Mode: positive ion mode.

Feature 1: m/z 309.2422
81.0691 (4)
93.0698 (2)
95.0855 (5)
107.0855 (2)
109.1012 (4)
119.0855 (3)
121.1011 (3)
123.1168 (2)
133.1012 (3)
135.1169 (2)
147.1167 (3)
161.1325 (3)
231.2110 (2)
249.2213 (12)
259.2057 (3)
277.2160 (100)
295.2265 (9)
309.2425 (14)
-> A weak lead: FA 18:3;O methyl ester, C19H32O3, [M+H]+. Retention time: 644 s.
Peaks:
81.0691 = C6H9+
95.0855 = C7H11+
249.2213 = C17H29O+ loss of C2H4O2
277.2160 = C18H29O2+ loss of CH4O
295.2265 = C18H31O3+ loss of CH2
309.2425 = precursor

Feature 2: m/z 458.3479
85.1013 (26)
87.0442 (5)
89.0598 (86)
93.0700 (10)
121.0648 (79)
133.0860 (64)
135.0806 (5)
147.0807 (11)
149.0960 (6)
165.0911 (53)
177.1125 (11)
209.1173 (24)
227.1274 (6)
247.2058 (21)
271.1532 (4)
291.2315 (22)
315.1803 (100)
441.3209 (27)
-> [M+NH4]+ of C25H44O6; a weak lead is CCCCCCCCCc1ccc(OCCOCCOCCOCCOCCO)cc1 or something close to it. Retention time: 643 s.
Possible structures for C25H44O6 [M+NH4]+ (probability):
0.28 CCCCCCC(C)(C)c1ccc(OCCOCCOCCOCCOCCO)cc1
0.14 CCCCCCCCCc1ccc(OCCOCCOCCOCCOCCO)cc1
0.58 none of these
Peaks:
85.1013 = C6H13+
87.0442 = C4H7O2+
93.0700 = C7H9+
121.0648 = C8H9O+
135.0806 = C9H11O+
147.0807 = C10H11O+
149.0960 = C10H13O+
165.0911 = C10H13O2+
209.1173 = C12H17O3+
227.1274 = C12H19O4+
247.2058 = C17H27O+
271.1532 = C14H23O5+
315.1803 = C16H27O6+
441.3209 = C25H45O6+ loss of NH3

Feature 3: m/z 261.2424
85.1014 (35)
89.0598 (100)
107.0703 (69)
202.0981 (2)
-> Likely 2-(2-undecoxyethoxy)ethanol, CCCCCCCCCCCOCCOCCO or a close isomer (C15H32O3, [M+H]+). Retention time: 642 s.
Possible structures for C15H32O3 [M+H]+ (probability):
0.72 2-(2-undecoxyethoxy)ethanol, CCCCCCCCCCCOCCOCCO
0.28 none of these
Peaks:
85.1014 = C6H13+
107.0703 = C4H11O3+

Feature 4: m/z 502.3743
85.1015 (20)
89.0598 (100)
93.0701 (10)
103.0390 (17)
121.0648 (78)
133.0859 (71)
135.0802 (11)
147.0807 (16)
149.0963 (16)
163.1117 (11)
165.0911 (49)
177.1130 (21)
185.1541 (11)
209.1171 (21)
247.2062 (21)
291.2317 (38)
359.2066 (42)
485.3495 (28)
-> [M+NH4]+ of C27H48O7; a weak lead is CCCCCCCCCc1ccc(OCCOCCOCCOCCOCCOCCO)cc1 or something close to it. Class: Benzene and substituted derivatives. Retention time: 643 s.
Possible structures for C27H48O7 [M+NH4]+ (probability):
0.21 CCCCCCC(C)(C)c1ccc(OCCOCCOCCOCCOCCOCCO)cc1
0.14 CCCCCCCCCc1ccc(OCCOCCOCCOCCOCCOCCO)cc1
0.65 none of these
Peaks:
85.1015 = C6H13+
93.0701 = C7H9+
103.0390 = C4H7O3+
121.0648 = C8H9O+
135.0802 = C9H11O+
147.0807 = C10H11O+
149.0963 = C10H13O+
163.1117 = C11H15O+
165.0911 = C10H13O2+
185.1541 = C11H21O2+
209.1171 = C12H17O3+
247.2062 = C17H27O+
359.2066 = C18H31O7+

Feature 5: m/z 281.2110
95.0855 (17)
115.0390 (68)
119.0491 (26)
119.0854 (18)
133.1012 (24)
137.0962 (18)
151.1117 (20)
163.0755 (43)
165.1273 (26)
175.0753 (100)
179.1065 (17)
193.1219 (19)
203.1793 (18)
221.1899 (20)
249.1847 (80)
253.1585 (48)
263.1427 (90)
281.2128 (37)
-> Tentative composition C17H29O3+. Retention time: 617 s.
Peaks:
95.0855 = C7H11+
115.0390 = C5H7O3+
119.0491 = C8H7O+
119.0854 = C9H11+
133.1012 = C10H13+
137.0962 = C9H13O+
151.1117 = C10H15O+
165.1273 = C11H17O+
179.1065 = C11H15O2+
193.1219 = C12H17O2+ loss of C5H12O
203.1793 = C15H23+ loss of C2H6O3
221.1899 = C15H25O+ loss of C2H4O2
249.1847 = C16H25O2+ loss of CH4O
281.2128 = precursor

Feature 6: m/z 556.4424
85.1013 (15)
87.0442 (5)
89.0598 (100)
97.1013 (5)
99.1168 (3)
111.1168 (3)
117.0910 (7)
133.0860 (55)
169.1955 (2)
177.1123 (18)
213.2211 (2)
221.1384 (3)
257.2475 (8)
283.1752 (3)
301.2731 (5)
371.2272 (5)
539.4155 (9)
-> [M+NH4]+ of C28H58O9; a weak lead is Octaethylene glycol monododecyl ether, CCCCCCCCCCCCOCCOCCOCCOCCOCCOCCOCCOCCO or something close to it. Class: Organooxygen compounds. Retention time: 651 s.
Possible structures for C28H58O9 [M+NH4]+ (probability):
0.58 Octaethylene glycol monododecyl ether, CCCCCCCCCCCCOCCOCCOCCOCCOCCOCCOCCOCCO
0.42 none of these
Peaks:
85.1013 = C6H13+
87.0442 = C4H7O2+
89.0598 = C4H9O2+
97.1013 = C7H13+
117.0910 = C6H13O2+
133.0860 = C6H13O3+
177.1123 = C8H17O4+
257.2475 = C16H33O2+
301.2731 = C18H37O3+
371.2272 = C16H35O9+
539.4155 = C28H59O9+ loss of NH3

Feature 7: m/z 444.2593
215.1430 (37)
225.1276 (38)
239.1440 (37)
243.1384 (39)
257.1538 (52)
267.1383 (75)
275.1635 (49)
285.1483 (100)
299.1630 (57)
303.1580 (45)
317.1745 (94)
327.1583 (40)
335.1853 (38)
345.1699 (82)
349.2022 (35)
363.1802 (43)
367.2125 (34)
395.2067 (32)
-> C22H38NO8+; most likely C22H34O8 as [M+NH4]+. No structure assigned. Retention time: 628 s.
Peaks:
215.1430 = C15H19O+
225.1276 = C16H17O+
239.1440 = C17H19O+
243.1384 = C16H19O2+
299.1630 = C19H23O3+
317.1745 = C19H25O4+
327.1583 = C20H23O4+
335.1853 = C19H27O5+
345.1699 = C20H25O5+ loss of C2H13NO3
349.2022 = C20H29O5+ loss of C2H9NO3
363.1802 = C20H27O6+ loss of C2H11NO2
367.2125 = C20H31O6+ loss of C2H7NO2
395.2067 = C21H31O7+ loss of CH7NO

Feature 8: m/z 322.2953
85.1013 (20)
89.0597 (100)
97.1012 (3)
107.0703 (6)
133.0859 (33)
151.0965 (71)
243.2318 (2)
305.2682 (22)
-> [M+NH4]+ of C17H36O4; a weak lead is 2-[2-(2-undecoxyethoxy)ethoxy]ethanol, CCCCCCCCCCCOCCOCCOCCO or something close to it. Retention time: 639 s.
Possible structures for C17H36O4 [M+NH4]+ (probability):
0.69 2-[2-(2-undecoxyethoxy)ethoxy]ethanol, CCCCCCCCCCCOCCOCCOCCO
0.07 2-[2-[2-(9-methyldecoxy)ethoxy]ethoxy]ethanol, CC(C)CCCCCCCCOCCOCCOCCO
0.24 none of these
Peaks:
85.1013 = C6H13+
107.0703 = C4H11O3+
151.0965 = C6H15O4+
305.2682 = C17H37O4+ loss of NH3

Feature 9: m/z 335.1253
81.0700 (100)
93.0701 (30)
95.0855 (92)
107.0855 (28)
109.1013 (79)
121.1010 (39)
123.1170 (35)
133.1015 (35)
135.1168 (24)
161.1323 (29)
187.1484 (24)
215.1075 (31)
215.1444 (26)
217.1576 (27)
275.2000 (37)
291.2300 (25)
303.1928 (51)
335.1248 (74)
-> Tentative composition C19H20NaO4+. Retention time: 633 s.
Peaks:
81.0700 = C6H9+
93.0701 = C7H9+
95.0855 = C7H11+
107.0855 = C8H11+
109.1013 = C8H13+
121.1010 = C9H13+
123.1170 = C9H15+
133.1015 = C10H13+
135.1168 = C10H15+
161.1323 = C12H17+
215.1075 = C14H15O2+
335.1248 = precursor

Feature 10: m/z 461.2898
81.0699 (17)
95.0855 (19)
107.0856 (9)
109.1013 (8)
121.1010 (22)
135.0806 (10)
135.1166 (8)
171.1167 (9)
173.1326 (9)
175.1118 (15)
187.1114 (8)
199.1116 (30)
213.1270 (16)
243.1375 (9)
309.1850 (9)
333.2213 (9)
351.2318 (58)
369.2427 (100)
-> C27H41O6+; most likely C27H40O6 as [M+H]+. No structure assigned. Retention time: 632 s.
Peaks:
81.0699 = C6H9+
95.0855 = C7H11+
107.0856 = C8H11+
109.1013 = C8H13+
121.1010 = C9H13+
135.0806 = C9H11O+
135.1166 = C10H15+
171.1167 = C13H15+
173.1326 = C13H17+
175.1118 = C12H15O+
187.1114 = C13H15O+
199.1116 = C14H15O+
213.1270 = C15H17O+
243.1375 = C16H19O2+
333.2213 = C24H29O+
351.2318 = C24H31O2+
369.2427 = C24H33O3+ loss of C3H8O3

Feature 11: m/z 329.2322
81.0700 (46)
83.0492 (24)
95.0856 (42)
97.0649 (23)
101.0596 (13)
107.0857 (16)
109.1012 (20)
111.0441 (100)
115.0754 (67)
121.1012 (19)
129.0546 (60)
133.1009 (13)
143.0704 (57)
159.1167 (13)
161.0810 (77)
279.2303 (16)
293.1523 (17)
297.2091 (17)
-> C18H33O5+; most likely C18H32O5 as [M+H]+. No structure assigned. Retention time: 636 s.
Peaks:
81.0700 = C6H9+
83.0492 = C5H7O+
95.0856 = C7H11+
97.0649 = C6H9O+
101.0596 = C5H9O2+
107.0857 = C8H11+
109.1012 = C8H13+
111.0441 = C6H7O2+
115.0754 = C6H11O2+
121.1012 = C9H13+
129.0546 = C6H9O3+
133.1009 = C10H13+
143.0704 = C7H11O3+
159.1167 = C12H15+
161.0810 = C7H13O4+

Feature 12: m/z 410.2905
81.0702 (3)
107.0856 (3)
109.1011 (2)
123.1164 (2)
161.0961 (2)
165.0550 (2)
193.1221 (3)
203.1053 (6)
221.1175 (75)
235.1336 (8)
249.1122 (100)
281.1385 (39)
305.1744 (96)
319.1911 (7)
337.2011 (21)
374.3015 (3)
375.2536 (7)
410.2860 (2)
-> C23H40NO5+; most likely C23H36O5 as [M+NH4]+. No structure assigned. Much of the strong signal is not assigned to this ion. Retention time: 650 s.

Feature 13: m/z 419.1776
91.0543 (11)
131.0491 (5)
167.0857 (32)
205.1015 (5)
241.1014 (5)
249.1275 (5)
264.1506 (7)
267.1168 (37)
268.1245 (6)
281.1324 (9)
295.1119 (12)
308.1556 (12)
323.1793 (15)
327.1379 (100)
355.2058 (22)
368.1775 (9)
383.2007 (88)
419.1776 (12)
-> Losses from the precursor: HCl to 383.2007. By mass alone: 91.0543 C7H7+. Formula candidates: C27H28ClO2+ (93% of fragment height). Retention time: 643 s.

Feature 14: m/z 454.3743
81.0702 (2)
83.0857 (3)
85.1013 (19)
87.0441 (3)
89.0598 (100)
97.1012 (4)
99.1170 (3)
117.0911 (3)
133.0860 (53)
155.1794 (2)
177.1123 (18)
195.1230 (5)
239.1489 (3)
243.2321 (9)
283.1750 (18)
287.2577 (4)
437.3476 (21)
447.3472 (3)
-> [M+NH4]+ of C23H48O7; a weak lead is CCCCCCCCCCCOCCOCCOCCOCCOCCOCCO or something close to it. Class: Organooxygen compounds. Retention time: 638 s.
Possible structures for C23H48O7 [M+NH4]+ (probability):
0.66 CCCCCCCCCCCOCCOCCOCCOCCOCCOCCO
0.34 none of these
Peaks:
85.1013 = C6H13+
89.0598 = C4H9O2+
133.0860 = C6H13O3+
177.1123 = C8H17O4+
195.1230 = C8H19O5+
243.2321 = C15H31O2+
283.1750 = C12H27O7+
437.3476 = C23H49O7+ loss of NH3

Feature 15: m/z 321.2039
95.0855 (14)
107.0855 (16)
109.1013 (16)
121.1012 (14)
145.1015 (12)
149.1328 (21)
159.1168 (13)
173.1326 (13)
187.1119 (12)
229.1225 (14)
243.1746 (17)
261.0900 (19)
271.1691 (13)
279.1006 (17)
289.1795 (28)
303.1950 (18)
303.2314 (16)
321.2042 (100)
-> The ion is C17H30NaO4+. This ion alone may not settle the call. Retention time: 614 s.
Peaks:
95.0855 = C7H11+
107.0855 = C8H11+
109.1013 = C8H13+
121.1012 = C9H13+
145.1015 = C11H13+
149.1328 = C11H17+
159.1168 = C12H15+
173.1326 = C13H17+
243.1746 = C17H23O+ loss of H7NaO3
321.2042 = precursor

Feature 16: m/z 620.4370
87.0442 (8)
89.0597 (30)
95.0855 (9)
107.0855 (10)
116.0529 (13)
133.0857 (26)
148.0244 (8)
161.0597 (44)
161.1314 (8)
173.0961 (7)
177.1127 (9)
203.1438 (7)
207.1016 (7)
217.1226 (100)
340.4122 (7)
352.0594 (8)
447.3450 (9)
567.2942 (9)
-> C32H62NO10+; most likely C32H58O10 as [M+NH4]+. No structure assigned. Class: Benzene and substituted derivatives. Retention time: 623 s.
Possible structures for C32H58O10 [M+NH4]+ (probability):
0.17 Igepal CA, CC(C)(C)CC(C)(C)c1ccc(OCCOCCOCCOCCOCCOCCOCCOCCOCCO)cc1
0.11 CC(C)(C)c1ccc(OCCOCCOCCOCCOCCOCCOCCOCCOCCO)c(C(C)(C)C)c1
0.72 none of these
Peaks:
87.0442 = C4H7O2+
89.0597 = C4H9O2+
95.0855 = C7H11+
107.0855 = C8H11+
133.0857 = C6H13O3+
161.0597 = C10H9O2+
173.0961 = C12H13O+
177.1127 = C8H17O4+
203.1438 = C14H19O+
207.1016 = C12H15O3+
217.1226 = C14H17O2+

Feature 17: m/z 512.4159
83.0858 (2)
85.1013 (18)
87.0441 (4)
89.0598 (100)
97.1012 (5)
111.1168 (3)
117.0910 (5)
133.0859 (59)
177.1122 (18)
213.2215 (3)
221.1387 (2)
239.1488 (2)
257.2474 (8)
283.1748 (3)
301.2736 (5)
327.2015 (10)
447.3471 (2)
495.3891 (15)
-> Likely Dodecylheptaglycol, CCCCCCCCCCCCOCCOCCOCCOCCOCCOCCOCCO or a close isomer (C26H54O8, [M+NH4]+). Class: Organooxygen compounds. Retention time: 652 s.
Possible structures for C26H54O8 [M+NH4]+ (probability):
0.70 Dodecylheptaglycol, CCCCCCCCCCCCOCCOCCOCCOCCOCCOCCOCCO
0.30 none of these
Peaks:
85.1013 = C6H13+
89.0598 = C4H9O2+
97.1012 = C7H13+
117.0910 = C6H13O2+
133.0859 = C6H13O3+
177.1122 = C8H17O4+
257.2474 = C16H33O2+
327.2015 = C14H31O8+
495.3891 = C26H55O8+ loss of NH3

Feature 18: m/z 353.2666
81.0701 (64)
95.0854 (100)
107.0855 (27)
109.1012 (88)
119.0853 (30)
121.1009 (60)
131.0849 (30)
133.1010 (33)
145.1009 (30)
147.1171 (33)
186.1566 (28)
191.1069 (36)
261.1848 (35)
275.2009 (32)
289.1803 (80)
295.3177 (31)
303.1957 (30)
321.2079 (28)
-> C19H38NaO4+; most likely C19H38O4 as [M+Na]+. No structure assigned. This ion alone may not settle the call. Retention time: 635 s.
Peaks:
81.0701 = C6H9+
95.0854 = C7H11+
107.0855 = C8H11+
109.1012 = C8H13+
119.0853 = C9H11+
121.1009 = C9H13+
131.0849 = C10H11+
133.1010 = C10H13+
145.1009 = C11H13+
147.1171 = C11H15+

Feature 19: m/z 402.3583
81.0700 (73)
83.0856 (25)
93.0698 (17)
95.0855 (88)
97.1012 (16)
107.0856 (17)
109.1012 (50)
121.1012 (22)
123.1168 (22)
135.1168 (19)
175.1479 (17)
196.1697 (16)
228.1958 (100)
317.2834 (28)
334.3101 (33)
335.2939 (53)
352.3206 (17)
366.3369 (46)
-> Tentative composition C23H48NO4+. Retention time: 615 s.
Peaks:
81.0700 = C6H9+
83.0856 = C6H11+
93.0698 = C7H9+
95.0855 = C7H11+
97.1012 = C7H13+
107.0856 = C8H11+
109.1012 = C8H13+
121.1012 = C9H13+
123.1168 = C9H15+
135.1168 = C10H15+
175.1479 = C13H19+
196.1697 = C12H22NO+
228.1958 = C13H26NO2+
317.2834 = C22H37O+ loss of CH11NO3
334.3101 = C22H40NO+ loss of CH8O3
335.2939 = C22H39O2+ loss of CH9NO2
352.3206 = C22H42NO2+ loss of CH6O2
366.3369 = C23H44NO2+ loss of 2 H2O

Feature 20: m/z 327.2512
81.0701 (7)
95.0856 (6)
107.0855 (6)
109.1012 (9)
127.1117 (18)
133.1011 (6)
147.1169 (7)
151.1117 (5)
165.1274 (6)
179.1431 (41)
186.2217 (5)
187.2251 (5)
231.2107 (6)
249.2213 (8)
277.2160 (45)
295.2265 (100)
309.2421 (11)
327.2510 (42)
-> Tentative composition C17H36NaO4+. This ion alone may not settle the call. Retention time: 641 s.

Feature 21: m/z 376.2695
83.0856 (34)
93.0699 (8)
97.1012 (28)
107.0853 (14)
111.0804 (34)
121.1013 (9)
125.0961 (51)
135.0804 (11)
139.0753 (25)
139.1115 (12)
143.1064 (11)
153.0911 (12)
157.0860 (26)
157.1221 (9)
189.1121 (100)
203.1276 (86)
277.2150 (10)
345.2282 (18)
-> C19H38NO6+; most likely C19H34O6 as [M+NH4]+. No structure assigned. Retention time: 633 s.
Peaks:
83.0856 = C6H11+
93.0699 = C7H9+
97.1012 = C7H13+
107.0853 = C8H11+
111.0804 = C7H11O+
121.1013 = C9H13+
125.0961 = C8H13O+
135.0804 = C9H11O+
139.0753 = C8H11O2+
139.1115 = C9H15O+
143.1064 = C8H15O2+
153.0911 = C9H13O2+
157.0860 = C8H13O3+
157.1221 = C9H17O2+
189.1121 = C9H17O4+
203.1276 = C10H19O4+
345.2282 = C18H33O6+ loss of CH5N

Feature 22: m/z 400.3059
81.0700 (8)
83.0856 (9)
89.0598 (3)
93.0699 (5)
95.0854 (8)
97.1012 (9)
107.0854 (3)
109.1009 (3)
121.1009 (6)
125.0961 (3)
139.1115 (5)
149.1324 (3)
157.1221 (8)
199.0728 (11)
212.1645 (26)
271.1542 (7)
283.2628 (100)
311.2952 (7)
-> Tentative composition C22H42NO5+. Retention time: 627 s.
Peaks:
81.0700 = C6H9+
83.0856 = C6H11+
93.0699 = C7H9+
95.0854 = C7H11+
97.1012 = C7H13+
121.1009 = C9H13+
139.1115 = C9H15O+
157.1221 = C9H17O2+
212.1645 = C12H22NO2+
271.1542 = C14H23O5+
283.2628 = C18H35O2+
311.2952 = C20H39O2+ loss of C2H3NO3

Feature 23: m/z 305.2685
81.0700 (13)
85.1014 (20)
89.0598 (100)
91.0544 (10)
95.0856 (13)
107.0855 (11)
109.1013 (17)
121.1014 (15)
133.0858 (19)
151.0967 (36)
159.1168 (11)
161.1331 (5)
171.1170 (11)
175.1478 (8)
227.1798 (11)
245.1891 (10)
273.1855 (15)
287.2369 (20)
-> C17H37O4+; most likely C17H36O4 as [M+H]+. No structure assigned. Class: Organooxygen compounds. A better scan would help confirm this. Retention time: 642 s.
Possible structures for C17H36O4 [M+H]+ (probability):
0.42 2-[2-(2-undecoxyethoxy)ethoxy]ethanol, CCCCCCCCCCCOCCOCCOCCO
0.58 none of these
Peaks:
81.0700 = C6H9+
85.1014 = C6H13+
91.0544 = C7H7+
95.0856 = C7H11+
107.0855 = C8H11+
109.1013 = C8H13+
121.1014 = C9H13+
151.0967 = C6H15O4+
161.1331 = C12H17+

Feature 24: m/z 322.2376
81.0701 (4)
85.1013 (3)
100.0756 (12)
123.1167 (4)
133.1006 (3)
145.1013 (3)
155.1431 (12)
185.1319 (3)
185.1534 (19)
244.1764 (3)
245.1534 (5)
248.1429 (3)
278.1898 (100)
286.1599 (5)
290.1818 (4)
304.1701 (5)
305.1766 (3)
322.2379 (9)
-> The ion is C19H32NO3+. Retention time: 624 s.

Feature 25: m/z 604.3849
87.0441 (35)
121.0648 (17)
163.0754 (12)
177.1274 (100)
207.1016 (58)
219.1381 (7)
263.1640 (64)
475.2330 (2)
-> Likely Cc1cc(CCC(=O)OCCOCCOCCOC(=O)CCc2cc(C)c(O)c(C(C)(C)C)c2)cc(C(C)(C)C)c1O (C34H50O8, [M+NH4]+). Class: Benzene and substituted derivatives. Retention time: 639 s.
Possible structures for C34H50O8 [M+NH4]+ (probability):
0.85 Cc1cc(CCC(=O)OCCOCCOCCOC(=O)CCc2cc(C)c(O)c(C(C)(C)C)c2)cc(C(C)(C)C)c1O
0.15 none of these
Peaks:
87.0441 = C4H7O2+
121.0648 = C8H9O+
163.0754 = C10H11O2+
177.1274 = C12H17O+ (*Cc1cc(C)c(O)c(C(C)(C)C)c1)
207.1016 = C12H15O3+
219.1381 = C14H19O2+ (*C(=O)CCc1cc(C)c(O)c(C(C)(C)C)c1)
263.1640 = C16H23O3+ (*CCOC(=O)CCc1cc(C)c(O)c(C(C)(C)C)c1)

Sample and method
Source given for the study: environmental samples
Acquired on: Q Exactive
Preparation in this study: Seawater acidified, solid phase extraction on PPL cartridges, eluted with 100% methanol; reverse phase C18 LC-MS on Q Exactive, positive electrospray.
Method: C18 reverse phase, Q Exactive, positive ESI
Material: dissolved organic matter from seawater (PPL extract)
Extract: solid phase extraction (PPL), methanol
Study: Lab ETNP 2017 and 2018
Keywords: DOM, marine metabolomes
Repository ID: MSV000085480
